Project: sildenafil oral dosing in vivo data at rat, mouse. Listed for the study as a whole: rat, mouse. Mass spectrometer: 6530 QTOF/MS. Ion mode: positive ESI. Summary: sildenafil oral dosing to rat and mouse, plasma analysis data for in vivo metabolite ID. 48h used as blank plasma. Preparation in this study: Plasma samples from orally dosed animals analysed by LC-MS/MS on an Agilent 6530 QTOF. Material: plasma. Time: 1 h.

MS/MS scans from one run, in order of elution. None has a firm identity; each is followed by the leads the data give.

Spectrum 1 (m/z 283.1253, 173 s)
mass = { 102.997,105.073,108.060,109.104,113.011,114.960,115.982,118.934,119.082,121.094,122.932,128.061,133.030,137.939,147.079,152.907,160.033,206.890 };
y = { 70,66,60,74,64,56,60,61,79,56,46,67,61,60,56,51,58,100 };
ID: By mass alone: 119.082 C4H11N2O2+.

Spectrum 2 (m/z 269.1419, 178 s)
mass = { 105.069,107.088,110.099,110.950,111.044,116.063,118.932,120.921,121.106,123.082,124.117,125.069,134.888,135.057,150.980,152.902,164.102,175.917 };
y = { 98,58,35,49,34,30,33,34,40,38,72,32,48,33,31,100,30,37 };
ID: Precursor loses C6H10O5 to 107.088. By mass alone: 105.069 C8H9+.

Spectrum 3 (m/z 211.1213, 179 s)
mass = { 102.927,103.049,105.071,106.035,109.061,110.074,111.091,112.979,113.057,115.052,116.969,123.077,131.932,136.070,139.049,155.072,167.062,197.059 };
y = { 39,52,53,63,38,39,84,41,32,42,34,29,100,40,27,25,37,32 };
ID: By mass alone: 111.091 C6H11N2+, 105.071 C8H9+.
